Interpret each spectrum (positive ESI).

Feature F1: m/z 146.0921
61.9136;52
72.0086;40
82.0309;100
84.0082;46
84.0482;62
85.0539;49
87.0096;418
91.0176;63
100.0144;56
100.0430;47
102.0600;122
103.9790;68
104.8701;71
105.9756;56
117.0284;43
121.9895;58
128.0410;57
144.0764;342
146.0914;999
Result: Low-mass fragments fit 144.0764 C5H10N3O2+, 72.0086 C2H2NO2+. It comes off at 0.3 min.

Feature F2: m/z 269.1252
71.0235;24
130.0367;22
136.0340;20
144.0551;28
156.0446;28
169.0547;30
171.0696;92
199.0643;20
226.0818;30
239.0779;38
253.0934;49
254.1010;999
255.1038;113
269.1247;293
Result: Candidate ion formulas, none certain: C11H17N4O4+ 0.43. It comes off at 0.5 min.

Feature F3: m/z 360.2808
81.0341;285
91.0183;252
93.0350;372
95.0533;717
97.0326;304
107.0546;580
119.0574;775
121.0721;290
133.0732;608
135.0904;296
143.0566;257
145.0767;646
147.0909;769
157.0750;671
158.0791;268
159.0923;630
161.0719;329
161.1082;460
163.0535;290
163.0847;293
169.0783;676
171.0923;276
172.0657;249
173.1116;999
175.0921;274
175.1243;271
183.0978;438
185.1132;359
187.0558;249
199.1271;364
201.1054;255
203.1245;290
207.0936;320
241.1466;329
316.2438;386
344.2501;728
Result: Unassigned. It comes off at 0.6 min.

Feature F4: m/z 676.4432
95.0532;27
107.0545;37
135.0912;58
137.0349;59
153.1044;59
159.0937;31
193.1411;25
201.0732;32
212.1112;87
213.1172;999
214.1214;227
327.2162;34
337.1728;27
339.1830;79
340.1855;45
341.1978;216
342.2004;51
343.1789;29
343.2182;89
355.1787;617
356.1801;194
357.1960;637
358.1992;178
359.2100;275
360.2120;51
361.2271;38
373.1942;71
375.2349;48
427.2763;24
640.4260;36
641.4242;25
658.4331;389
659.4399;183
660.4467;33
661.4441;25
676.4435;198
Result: Mass differences fit H2O to 658.4331. Low-mass fragments fit 135.0912 C8H11N2+. It comes off at 2.9 min.

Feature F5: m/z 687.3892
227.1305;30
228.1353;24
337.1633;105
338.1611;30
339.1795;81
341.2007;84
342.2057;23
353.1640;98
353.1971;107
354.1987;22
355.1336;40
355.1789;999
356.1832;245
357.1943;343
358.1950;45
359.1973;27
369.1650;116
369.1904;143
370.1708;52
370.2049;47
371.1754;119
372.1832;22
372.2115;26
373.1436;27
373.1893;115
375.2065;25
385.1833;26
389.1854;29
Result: Candidate ion formulas, none certain: C34H59N2O10S+ 0.21. It comes off at 2.9 min.

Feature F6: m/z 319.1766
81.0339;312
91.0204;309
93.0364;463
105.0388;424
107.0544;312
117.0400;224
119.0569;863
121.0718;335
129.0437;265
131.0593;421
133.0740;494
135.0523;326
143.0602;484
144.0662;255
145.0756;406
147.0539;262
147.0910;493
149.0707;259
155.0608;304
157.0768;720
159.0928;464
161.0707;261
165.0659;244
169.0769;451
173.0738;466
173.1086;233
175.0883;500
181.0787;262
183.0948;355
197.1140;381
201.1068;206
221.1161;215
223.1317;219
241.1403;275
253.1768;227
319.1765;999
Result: Low-mass fragments fit 155.0608 C10H7N2+, 145.0756 C9H9N2+, 143.0602 C9H7N2+, 81.0339 C5H5O+. It comes off at 3.8 min.

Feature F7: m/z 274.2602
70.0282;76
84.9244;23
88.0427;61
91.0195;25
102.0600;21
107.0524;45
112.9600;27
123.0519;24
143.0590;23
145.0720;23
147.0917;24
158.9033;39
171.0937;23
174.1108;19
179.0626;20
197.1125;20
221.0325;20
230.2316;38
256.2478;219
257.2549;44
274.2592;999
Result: Low-mass fragments fit 70.0282 C3H4NO+. It comes off at 3.9 min.

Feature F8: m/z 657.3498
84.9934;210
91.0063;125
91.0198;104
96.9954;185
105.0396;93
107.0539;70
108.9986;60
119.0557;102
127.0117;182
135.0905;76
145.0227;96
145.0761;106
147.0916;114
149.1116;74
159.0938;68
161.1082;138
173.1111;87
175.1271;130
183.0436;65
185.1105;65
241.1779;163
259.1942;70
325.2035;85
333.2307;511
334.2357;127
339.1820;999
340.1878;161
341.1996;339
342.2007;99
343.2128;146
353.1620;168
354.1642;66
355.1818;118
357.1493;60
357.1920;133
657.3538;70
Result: Low-mass fragments fit 147.0916 C9H11N2+, 145.0761 C9H9N2+. It comes off at 4.3 min.

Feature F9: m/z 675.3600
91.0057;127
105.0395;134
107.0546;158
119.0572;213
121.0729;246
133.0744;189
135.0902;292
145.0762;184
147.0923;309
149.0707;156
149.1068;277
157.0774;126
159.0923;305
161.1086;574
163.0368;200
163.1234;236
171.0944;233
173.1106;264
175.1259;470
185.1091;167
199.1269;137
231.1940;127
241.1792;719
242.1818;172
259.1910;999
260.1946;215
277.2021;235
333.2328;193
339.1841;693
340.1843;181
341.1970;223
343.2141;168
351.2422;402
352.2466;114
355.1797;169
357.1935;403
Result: Low-mass fragments fit 163.1234 C10H15N2+, 149.1068 C9H13N2+, 145.0762 C9H9N2+. It comes off at 4.3 min.

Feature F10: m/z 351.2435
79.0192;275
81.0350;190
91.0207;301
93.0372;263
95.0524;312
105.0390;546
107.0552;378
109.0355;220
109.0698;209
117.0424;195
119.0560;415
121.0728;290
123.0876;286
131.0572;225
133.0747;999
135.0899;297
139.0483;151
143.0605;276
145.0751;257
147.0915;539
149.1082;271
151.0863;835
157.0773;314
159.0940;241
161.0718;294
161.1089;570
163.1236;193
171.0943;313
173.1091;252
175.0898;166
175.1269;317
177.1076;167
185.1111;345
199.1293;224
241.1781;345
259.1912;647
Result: Low-mass fragments fit 163.1236 C10H15N2+, 151.0863 C8H11N2O+, 147.0915 C9H11N2+, 143.0605 C9H7N2+. It comes off at 4.4 min.

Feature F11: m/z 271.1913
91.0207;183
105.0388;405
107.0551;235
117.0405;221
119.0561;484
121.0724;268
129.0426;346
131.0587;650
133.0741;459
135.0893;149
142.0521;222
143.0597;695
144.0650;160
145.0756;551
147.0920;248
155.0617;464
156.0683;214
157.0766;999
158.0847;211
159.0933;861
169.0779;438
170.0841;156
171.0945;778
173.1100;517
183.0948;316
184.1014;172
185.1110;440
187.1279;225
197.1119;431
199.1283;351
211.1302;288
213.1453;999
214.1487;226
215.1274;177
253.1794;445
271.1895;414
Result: Mass differences fit H2O to 253.1794, C4H8 to 215.1274. Low-mass fragments fit 157.0766 C10H9N2+, 147.0920 C9H11N2+, 145.0756 C9H9N2+. It comes off at 4.4 min.

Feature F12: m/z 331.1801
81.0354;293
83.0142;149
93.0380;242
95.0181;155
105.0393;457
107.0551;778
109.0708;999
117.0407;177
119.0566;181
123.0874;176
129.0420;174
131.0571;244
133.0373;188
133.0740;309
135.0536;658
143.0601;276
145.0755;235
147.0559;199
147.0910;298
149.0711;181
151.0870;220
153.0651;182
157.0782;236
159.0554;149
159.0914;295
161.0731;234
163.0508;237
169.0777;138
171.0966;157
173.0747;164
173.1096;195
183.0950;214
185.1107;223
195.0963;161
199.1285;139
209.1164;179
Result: Low-mass fragments fit 159.0914 C10H11N2+, 151.0870 C8H11N2O+, 145.0755 C9H9N2+, 143.0601 C9H7N2+. It comes off at 4.5 min.

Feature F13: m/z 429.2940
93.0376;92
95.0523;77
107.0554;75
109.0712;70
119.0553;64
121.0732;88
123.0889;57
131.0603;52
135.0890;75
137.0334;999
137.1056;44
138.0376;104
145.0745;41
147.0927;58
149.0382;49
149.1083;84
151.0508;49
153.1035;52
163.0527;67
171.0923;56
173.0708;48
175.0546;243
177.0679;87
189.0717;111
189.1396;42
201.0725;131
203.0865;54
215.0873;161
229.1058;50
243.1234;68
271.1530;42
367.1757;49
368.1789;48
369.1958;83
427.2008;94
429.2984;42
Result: Low-mass fragments fit 171.0923 C11H11N2+, 131.0603 C8H7N2+. It comes off at 4.6 min.

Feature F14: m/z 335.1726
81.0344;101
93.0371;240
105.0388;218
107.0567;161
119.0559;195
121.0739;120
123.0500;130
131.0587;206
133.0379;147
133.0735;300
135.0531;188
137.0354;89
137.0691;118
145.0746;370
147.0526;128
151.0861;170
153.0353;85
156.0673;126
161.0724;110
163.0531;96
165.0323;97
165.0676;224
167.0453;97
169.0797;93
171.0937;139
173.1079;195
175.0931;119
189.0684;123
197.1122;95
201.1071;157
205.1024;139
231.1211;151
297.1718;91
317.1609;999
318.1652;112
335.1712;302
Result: Mass differences fit H2O to 317.1609. Low-mass fragments fit 173.1079 C11H13N2+. It comes off at 4.6 min.

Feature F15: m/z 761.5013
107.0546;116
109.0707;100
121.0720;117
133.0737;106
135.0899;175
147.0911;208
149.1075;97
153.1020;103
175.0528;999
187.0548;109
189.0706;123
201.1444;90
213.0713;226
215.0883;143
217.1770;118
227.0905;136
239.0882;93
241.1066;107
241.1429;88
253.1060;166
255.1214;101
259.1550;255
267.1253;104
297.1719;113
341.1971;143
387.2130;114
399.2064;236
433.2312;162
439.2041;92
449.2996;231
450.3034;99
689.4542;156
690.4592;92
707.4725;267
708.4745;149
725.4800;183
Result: Mass differences fit 2 H2O to 725.4800. Low-mass fragments fit 153.1020 C8H13N2O+, 149.1075 C9H13N2+, 147.0911 C9H11N2+. It comes off at 5.2 min.

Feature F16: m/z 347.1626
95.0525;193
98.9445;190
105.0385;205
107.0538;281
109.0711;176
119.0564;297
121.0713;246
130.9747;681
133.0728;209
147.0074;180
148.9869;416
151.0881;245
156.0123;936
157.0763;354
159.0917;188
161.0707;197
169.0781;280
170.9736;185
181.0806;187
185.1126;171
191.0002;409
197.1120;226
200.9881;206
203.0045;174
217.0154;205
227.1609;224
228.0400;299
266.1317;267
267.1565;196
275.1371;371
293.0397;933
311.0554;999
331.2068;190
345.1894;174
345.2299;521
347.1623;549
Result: Low-mass fragments fit 159.0917 C10H11N2+, 157.0763 C10H9N2+. It comes off at 5.3 min.

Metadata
Organism: Sarcophyton glaucum
Instrument: maXis
Sample: method: C18 reverse phase, ESI positive, maXis; genotype: clade F; latitude and longitude as deposited: 7.54 N, 134.47 E; extract: dichloromethane-methanol (1:1); material: soft coral tissue, dried
Dataset: Sarcophyton coral samples from Palau
Repository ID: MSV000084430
